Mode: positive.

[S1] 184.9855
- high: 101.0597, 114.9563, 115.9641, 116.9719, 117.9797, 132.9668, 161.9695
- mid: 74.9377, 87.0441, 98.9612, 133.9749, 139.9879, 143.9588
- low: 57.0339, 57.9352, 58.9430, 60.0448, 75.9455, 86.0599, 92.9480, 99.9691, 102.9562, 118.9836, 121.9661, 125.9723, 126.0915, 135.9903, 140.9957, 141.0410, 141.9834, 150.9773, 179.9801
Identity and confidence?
Likely inorganic or metal-containing ion. tR 360 s.

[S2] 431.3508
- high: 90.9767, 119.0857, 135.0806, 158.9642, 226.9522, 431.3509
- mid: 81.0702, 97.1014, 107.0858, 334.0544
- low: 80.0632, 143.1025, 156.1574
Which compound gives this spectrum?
Best ion formula, uncertain: C28H47O3+. tR 332 s.
Assigned peaks: 81.0702: C6H9+; 97.1014: C7H13+; 107.0858: C8H11+; 119.0857: C9H11+; 135.0806: C9H11O+; 431.3509: C28H47O3+ precursor

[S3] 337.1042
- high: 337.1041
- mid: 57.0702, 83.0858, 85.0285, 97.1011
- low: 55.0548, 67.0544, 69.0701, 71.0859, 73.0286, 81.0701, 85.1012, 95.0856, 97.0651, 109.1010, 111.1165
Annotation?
Best ion formula, uncertain: C18H18NaO5+. tR 339 s.
Assigned peaks: 55.0548: C4H7+; 57.0702: C4H9+; 67.0544: C5H7+; 69.0701: C5H9+; 71.0859: C5H11+; 73.0286: C3H5O2+; 81.0701: C6H9+; 83.0858: C6H11+; 85.0285: C4H5O2+; 85.1012: C6H13+; 95.0856: C7H11+; 97.0651: C6H9O+; 97.1011: C7H13+; 109.1010: C8H13+; 337.1041: C18H18NaO5+ precursor

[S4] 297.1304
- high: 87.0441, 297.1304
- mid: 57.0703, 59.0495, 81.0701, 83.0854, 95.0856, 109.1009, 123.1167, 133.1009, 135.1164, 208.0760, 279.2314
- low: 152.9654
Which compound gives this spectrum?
Best ion formula, uncertain: C13H22NaO6+. This spectrum alone may not be enough to confirm it. tR 334 s.
Assigned peaks: 57.0703: C4H9+; 59.0495: C3H7O+; 81.0701: C6H9+; 83.0854: C6H11+; 87.0441: C4H7O2+; 95.0856: C7H11+; 109.1009: C8H13+; 123.1167: C9H15+; 133.1009: C10H13+; 135.1164: C10H15+; 297.1304: C13H22NaO6+ precursor

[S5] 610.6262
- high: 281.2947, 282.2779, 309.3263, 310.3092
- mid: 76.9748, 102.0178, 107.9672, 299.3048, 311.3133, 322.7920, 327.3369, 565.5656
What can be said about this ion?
Formula candidates: C38H80N3O2+ (score 0.55, explains 78%). The first would be C38H79N3O2 as [M+H]+. Assuming C38H80N3O2+: peaks explained: 565.5656 C36H73N2O2+, 327.3369 C20H43N2O+, 310.3092 C20H40NO+, 309.3263 C20H41N2+, 299.3048 C18H39N2O+, 282.2779 C18H36NO+, 281.2947 C18H37N2+. Mass differences fit C2H7N to 565.5656. tR 334 s.

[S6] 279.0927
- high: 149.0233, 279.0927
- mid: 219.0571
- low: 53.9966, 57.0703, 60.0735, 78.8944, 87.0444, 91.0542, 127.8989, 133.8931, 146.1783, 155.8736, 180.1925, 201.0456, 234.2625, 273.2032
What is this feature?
The ion is C18H16OP+. tR 352 s.

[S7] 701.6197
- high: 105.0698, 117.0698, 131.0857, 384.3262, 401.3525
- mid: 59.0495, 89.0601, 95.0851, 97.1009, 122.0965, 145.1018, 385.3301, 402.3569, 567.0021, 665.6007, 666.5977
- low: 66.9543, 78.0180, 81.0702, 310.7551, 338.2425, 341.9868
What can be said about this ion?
Best ion formula, uncertain: C44H81N2O4+. tR 332 s.
Candidates for C44H80N2O4 [M+H]+, with the chance of each: CCCCCCC(O)CCCCCCCCCCC(=O)NCc1cccc(CNC(=O)CCCCCCCCCCC(O)CCCCCC)c1, p=0.32; CCCCCCC(O)CCCCCCCCCCC(=O)NCc1ccc(CNC(=O)CCCCCCCCCCC(O)CCCCCC)cc1, p=0.08; CCC(O)CCCCCCCCCCCCCCC(=O)NCc1cccc(CNC(=O)CCCCCCCCCCCCCCC(O)CC)c1, p=0.03; CCCC(O)CCCCCCCCCCCCCC(=O)NCc1cccc(CNC(=O)CCCCCCCCCCCCCC(O)CCC)c1, p=0.03; other, p=0.54
Assigned peaks: 59.0495: C3H7O+; 78.0180: CH4NO3+; 81.0702: C6H9+; 95.0851: C7H11+; 97.1009: C7H13+; 105.0698: C8H9+; 117.0698: C9H9+; 122.0965: C8H12N+; 131.0857: C10H11+; 145.1018: C11H13+; 384.3262: C26H42NO+; 401.3525: C26H45N2O+; 665.6007: C44H77N2O2+ (2 H2O lost)

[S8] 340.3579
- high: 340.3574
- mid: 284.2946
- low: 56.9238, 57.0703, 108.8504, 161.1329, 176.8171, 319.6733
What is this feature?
Best ion formula, uncertain: C22H46NO+. tR 341 s.
Assigned peaks: 57.0703: C4H9+; 284.2946: C18H38NO+ (C4H8 lost); 340.3574: C22H46NO+ precursor

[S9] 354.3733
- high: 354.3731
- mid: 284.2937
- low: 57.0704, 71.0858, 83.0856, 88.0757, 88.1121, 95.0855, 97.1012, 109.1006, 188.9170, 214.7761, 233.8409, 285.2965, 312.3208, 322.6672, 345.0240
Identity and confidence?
C23H48NO+; most likely C23H47NO as [M+H]+. No structure assigned. Likely class: Fatty Acyls. tR 347 s.
Candidates for C23H47NO [M+H]+, with the chance of each: amylamine-C18:0, CCCCCCCCCCCCCCCCCC(=O)NCCCCC, p=0.30; N-(3-methylbutyl)octadecanamide, CCCCCCCCCCCCCCCCCC(=O)NCCC(C)C, p=0.14; CCCCCNC(=O)CCCCCCCCCCCCCCC(C)C (in silico), p=0.05; CCCCCCCCCCCCCCCCCC(=O)NCC(C)CC (in silico), p=0.04; other, p=0.47
Assigned peaks: 57.0704: C4H9+; 71.0858: C5H11+; 83.0856: C6H11+; 88.0757: C4H10NO+; 88.1121: C5H14N+; 95.0855: C7H11+; 97.1012: C7H13+; 109.1006: C8H13+; 284.2937: C18H38NO+ (C5H10 lost); 354.3731: C23H48NO+ precursor

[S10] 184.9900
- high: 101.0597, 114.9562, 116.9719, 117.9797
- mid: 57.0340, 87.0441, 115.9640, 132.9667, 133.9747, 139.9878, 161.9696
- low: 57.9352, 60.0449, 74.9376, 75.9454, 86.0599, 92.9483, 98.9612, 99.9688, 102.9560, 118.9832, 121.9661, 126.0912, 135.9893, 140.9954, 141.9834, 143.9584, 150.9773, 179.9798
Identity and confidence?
Likely inorganic or metal-containing ion. tR 350 s.

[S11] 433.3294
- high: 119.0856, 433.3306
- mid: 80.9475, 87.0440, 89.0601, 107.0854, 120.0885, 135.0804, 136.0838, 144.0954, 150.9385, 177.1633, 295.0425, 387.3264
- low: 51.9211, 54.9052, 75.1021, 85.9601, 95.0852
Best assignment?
Best ion formula, uncertain: C27H45O4+. A better scan would help confirm this. tR 330 s.
Assigned peaks: 87.0440: C4H7O2+; 95.0852: C7H11+; 107.0854: C8H11+; 119.0856: C9H11+; 135.0804: C9H11O+; 177.1633: C13H21+; 387.3264: C26H43O2+ (CH2O2 lost); 433.3306: C27H45O4+ precursor

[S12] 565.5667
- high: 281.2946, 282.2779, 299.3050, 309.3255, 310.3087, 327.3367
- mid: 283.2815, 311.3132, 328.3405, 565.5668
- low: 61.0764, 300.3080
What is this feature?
[M+H]+ of C36H72N2O2; probably N-[2-(hexadecanoylamino)ethyl]octadecanamide, CCCCCCCCCCCCCCCCCC(=O)NCCNC(=O)CCCCCCCCCCCCCCC or a near isomer. Likely class: Fatty Acyls. tR 358 s.
Candidates for C36H72N2O2 [M+H]+, with the chance of each: N-[2-(hexadecanoylamino)ethyl]octadecanamide, CCCCCCCCCCCCCCCCCC(=O)NCCNC(=O)CCCCCCCCCCCCCCC, p=0.73; other, p=0.27
Assigned peaks: 281.2946: C18H37N2+; 282.2779: C18H36NO+; 299.3050: C18H39N2O+; 309.3255: C20H41N2+; 310.3087: C20H40NO+; 327.3367: C20H43N2O+; 565.5668: C36H73N2O2+ precursor

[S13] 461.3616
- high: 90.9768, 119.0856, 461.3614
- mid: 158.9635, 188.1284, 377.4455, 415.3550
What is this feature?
Best ion formula, uncertain: C29H49O4+. A better scan would help confirm this. tR 333 s.
Assigned peaks: 119.0856: C9H11+; 415.3550: C28H47O2+ (CH2O2 lost); 461.3614: C29H49O4+ precursor

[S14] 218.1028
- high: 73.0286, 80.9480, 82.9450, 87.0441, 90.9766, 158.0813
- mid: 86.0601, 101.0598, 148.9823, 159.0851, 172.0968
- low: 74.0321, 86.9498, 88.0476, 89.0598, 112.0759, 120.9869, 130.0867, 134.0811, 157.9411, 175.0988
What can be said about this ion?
C9H16NO5+; most likely C9H15NO5 as [M+H]+. No structure assigned. tR 329 s.
Candidates for C9H15NO5 [M+H]+, with the chance of each: 2-[2-acetyloxyethyl(formyl)amino]ethyl acetate, CC(=O)OCCN(C=O)CCOC(C)=O, p=0.11; other, p=0.89
Assigned peaks: 73.0286: C3H5O2+; 86.0601: C4H8NO+; 87.0441: C4H7O2+; 101.0598: C5H9O2+; 158.0813: C7H12NO3+ (C2H4O2 lost); 172.0968: C8H14NO3+ (CH2O2 lost)

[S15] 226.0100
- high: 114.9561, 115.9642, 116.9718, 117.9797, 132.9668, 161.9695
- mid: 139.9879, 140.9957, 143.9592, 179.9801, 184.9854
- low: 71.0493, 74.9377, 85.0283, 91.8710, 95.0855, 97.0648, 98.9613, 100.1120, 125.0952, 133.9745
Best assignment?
Likely inorganic or metal-containing ion. tR 357 s.

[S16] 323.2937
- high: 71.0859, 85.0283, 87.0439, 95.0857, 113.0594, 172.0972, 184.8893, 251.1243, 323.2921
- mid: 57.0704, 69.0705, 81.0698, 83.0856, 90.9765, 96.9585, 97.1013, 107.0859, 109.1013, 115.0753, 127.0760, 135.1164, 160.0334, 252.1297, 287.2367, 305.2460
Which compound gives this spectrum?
Best ion formula, uncertain: C21H39O2+. This spectrum alone may not be enough to confirm it. tR 331 s.
Assigned peaks: 57.0704: C4H9+; 69.0705: C5H9+; 71.0859: C5H11+; 81.0698: C6H9+; 83.0856: C6H11+; 85.0283: C4H5O2+; 87.0439: C4H7O2+; 95.0857: C7H11+; 97.1013: C7H13+; 107.0859: C8H11+; 109.1013: C8H13+; 113.0594: C6H9O2+; 115.0753: C6H11O2+; 127.0760: C7H11O2+; 135.1164: C10H15+; 323.2921: C21H39O2+ precursor

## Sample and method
Acquired on: Q Exactive
Method: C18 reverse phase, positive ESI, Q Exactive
Run type: blank
Keywords: SEED, untargeted metabolomics, fecal
